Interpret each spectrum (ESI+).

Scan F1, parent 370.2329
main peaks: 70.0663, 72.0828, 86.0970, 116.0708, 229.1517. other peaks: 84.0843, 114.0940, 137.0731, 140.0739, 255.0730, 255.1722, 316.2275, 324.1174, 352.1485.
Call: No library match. No confident formula. Small ions: 116.0708 C5H10NO2+, 86.0970 C5H12N+, 70.0663 C4H8N+. Elutes at 808 s.

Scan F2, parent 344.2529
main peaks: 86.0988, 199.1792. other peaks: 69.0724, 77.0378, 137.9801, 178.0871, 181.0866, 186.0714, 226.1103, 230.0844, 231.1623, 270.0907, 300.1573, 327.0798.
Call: Fragments: 181.0866 C10H13O3+, 178.0871 C10H12NO2+, 77.0378 C6H5+. Tentative composition C17H34N3O4+. Elutes at 809 s.

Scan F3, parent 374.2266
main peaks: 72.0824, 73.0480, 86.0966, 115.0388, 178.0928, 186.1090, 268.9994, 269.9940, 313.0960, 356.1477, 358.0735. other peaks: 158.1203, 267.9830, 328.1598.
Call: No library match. No confident formula. Small ions: 115.0388 C5H7O3+, 86.0966 C5H12N+. Elutes at 810 s.

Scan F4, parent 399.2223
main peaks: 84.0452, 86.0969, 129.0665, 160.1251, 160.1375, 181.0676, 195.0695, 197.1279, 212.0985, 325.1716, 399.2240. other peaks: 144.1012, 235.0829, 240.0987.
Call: Likely formula C18H30N4O6 ([M+H]+, ion C18H31N4O6+). This scan alone may not settle the call. Elutes at 810 s.

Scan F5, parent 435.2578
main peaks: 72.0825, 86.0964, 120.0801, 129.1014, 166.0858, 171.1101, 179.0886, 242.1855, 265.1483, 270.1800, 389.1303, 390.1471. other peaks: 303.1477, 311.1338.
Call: Likely formula C22H34N4O5 ([M+H]+, ion C22H35N4O5+). Class: Polypeptides. Elutes at 810 s.

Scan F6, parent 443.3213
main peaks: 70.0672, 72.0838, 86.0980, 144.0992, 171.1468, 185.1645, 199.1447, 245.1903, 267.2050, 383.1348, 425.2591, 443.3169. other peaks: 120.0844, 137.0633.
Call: Tentative composition C22H43N4O5+. This scan alone may not settle the call. Elutes at 810 s.

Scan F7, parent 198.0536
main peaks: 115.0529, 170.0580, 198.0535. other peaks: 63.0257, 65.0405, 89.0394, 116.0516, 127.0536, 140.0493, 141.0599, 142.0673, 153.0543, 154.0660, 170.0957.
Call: Tentative composition C12H8NO2+. Another ion of the same compound would help confirm this. Elutes at 811 s.

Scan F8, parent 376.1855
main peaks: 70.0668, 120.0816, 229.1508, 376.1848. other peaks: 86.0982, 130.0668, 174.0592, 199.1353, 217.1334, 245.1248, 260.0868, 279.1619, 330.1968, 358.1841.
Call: Tentative composition C17H27N3NaO5+. Another ion of the same compound would help confirm this. Elutes at 811 s.

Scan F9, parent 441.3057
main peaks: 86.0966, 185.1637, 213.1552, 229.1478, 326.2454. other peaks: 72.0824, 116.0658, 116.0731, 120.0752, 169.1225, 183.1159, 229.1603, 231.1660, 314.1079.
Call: Fragments: 229.1603 C16H21O+, 185.1637 C10H21N2O+, 183.1159 C14H15+, 169.1225 C10H17O2+, 86.0966 C5H12N+. Tentative composition C22H41N4O5+. Elutes at 811 s.

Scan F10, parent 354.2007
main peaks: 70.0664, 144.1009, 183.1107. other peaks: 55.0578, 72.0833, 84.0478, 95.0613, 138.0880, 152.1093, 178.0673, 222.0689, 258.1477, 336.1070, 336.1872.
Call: Tentative composition C17H28N3O5+. This spectrum alone may not be enough to confirm it. Elutes at 812 s.

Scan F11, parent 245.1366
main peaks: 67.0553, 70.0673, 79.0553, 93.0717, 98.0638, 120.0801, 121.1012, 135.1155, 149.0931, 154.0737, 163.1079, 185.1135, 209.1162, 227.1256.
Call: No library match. No confident formula. Losses from the precursor: 2 H2O to 209.1162, C3H9NO2 to 154.0737. Small ions: 121.1012 C9H13+, 79.0553 C6H7+, 67.0553 C5H7+. Elutes at 813 s.

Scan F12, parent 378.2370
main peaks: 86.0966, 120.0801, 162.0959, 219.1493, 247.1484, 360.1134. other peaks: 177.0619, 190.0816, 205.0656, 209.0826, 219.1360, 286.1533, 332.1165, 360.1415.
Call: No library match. Tentative formulas, best first: C20H32N3O4+ 0.12. Small ions: 86.0966 C5H12N+. Elutes at 813 s.

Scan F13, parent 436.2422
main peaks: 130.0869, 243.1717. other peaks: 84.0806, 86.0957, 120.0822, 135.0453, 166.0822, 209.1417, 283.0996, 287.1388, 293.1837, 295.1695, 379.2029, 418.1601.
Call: Likely formula C22H33N3O6 ([M+H]+, ion C22H34N3O6+). Elutes at 815 s.
Possible structures for C22H33N3O6 [M+H]+ (probability): CCOC(=O)CCC(N)C(=O)NC(C(=O)NC(Cc1ccccc1)C(=O)O)C(C)CC (in silico), p=0.11 | other, p=0.89

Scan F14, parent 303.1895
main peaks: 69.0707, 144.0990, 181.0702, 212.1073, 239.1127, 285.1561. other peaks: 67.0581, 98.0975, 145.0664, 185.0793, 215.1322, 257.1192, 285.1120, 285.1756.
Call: Tentative composition C14H27N2O5+. This spectrum alone may not be enough to confirm it. Some main peaks are unassigned, so the spectrum may be mixed. Elutes at 815 s.

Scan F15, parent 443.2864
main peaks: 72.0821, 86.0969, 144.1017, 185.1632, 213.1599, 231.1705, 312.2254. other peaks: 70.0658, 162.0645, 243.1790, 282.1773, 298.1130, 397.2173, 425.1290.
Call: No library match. No confident formula. Small ions: 86.0969 C5H12N+, 70.0658 C4H8N+. Elutes at 816 s.

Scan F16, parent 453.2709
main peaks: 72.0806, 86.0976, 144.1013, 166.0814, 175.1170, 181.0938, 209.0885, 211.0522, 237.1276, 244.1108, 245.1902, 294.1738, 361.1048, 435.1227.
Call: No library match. No confident formula. Small ions: 86.0976 C5H12N+, 72.0806 C4H10N+. Elutes at 816 s.

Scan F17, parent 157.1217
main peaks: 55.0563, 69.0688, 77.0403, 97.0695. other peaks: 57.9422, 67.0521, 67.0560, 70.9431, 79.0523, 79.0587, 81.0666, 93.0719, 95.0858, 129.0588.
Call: The ion is C9H17O2+. This scan alone may not settle the call. Some main peaks are unassigned, so the spectrum may be mixed. Elutes at 818 s.

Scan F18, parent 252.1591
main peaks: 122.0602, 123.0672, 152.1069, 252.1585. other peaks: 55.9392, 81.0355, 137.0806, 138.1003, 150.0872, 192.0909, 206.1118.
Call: Fragments: 152.1069 C9H14NO+, 122.0602 C7H8NO+. Likely formula C14H21NO3 ([M+H]+, ion C14H22NO3+). Elutes at 818 s.

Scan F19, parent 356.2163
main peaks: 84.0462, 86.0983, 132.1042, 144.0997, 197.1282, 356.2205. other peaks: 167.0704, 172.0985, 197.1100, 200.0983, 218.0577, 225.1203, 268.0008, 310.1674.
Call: Tentative composition C17H30N3O5+. Elutes at 818 s.

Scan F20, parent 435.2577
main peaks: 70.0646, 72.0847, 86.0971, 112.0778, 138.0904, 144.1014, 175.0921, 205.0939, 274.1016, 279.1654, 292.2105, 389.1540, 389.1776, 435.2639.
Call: The ion is C22H35N4O5+. This scan alone may not settle the call. Elutes at 818 s.

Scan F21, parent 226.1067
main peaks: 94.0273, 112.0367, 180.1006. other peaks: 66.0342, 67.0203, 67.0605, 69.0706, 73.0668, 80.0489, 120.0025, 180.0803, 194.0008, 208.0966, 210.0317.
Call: Tentative composition C11H16NO4+. This spectrum alone may not be enough to confirm it. Elutes at 819 s.

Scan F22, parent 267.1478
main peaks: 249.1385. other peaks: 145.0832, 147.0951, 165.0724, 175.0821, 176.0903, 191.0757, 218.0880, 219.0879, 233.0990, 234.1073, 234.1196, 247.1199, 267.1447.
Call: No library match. Tentative formulas, best first: C17H19N2O+ 0.83. Top candidate: [M+H]+ of C17H18N2O. Losses from the precursor: H2O to 249.1385. Elutes at 819 s.

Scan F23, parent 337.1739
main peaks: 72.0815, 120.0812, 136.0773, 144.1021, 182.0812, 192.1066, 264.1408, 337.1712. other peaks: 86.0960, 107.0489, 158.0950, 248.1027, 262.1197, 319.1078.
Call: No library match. No confident formula. Small ions: 120.0812 C8H10N+, 86.0960 C5H12N+, 72.0815 C4H10N+. Elutes at 819 s.

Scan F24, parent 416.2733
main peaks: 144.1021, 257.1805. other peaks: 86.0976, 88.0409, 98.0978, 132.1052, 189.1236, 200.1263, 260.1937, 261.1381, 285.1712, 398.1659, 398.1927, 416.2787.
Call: Likely formula C20H37N3O6 ([M+H]+, ion C20H38N3O6+). This scan alone may not settle the call. Elutes at 819 s.

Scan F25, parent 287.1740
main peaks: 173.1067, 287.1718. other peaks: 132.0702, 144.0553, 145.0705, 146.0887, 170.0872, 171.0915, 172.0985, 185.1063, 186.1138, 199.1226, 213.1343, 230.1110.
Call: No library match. Tentative formulas, best first: C17H23N2O2+ 0.66. Top candidate: [M+H]+ of C17H22N2O2. Small ions: 171.0915 C11H11N2+. Elutes at 821 s.

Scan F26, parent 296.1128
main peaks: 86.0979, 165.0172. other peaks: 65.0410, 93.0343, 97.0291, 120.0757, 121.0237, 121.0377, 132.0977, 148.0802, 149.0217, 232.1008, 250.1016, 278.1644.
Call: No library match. No confident formula. Small ions: 97.0291 C5H5O2+, 93.0343 C6H5O+. Elutes at 822 s.

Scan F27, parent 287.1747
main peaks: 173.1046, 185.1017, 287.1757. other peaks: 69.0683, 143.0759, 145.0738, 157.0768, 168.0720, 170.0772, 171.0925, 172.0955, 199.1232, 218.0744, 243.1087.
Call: Fragments: 199.1232 C13H15N2+, 171.0925 C11H11N2+. Likely formula C17H22N2O2 ([M+H]+, ion C17H23N2O2+). Elutes at 823 s.

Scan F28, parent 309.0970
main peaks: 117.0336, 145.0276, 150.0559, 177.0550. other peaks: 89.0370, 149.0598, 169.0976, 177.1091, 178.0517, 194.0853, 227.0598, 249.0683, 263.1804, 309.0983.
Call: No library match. Tentative formulas, best first: C16H13N4O3+ 0.24. Losses from the precursor: C5H8O4 to 177.0550. Elutes at 824 s.

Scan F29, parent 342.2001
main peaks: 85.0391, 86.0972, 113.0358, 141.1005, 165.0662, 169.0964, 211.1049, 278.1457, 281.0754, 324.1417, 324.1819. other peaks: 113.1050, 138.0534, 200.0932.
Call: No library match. No confident formula. Small ions: 86.0972 C5H12N+, 85.0391 C3H5N2O+. Elutes at 824 s.

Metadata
Source given for the study: vinegar
Acquired on: Agilent 5977B,  TripleTOF5600
Sample: material: commercial vinegar
Study: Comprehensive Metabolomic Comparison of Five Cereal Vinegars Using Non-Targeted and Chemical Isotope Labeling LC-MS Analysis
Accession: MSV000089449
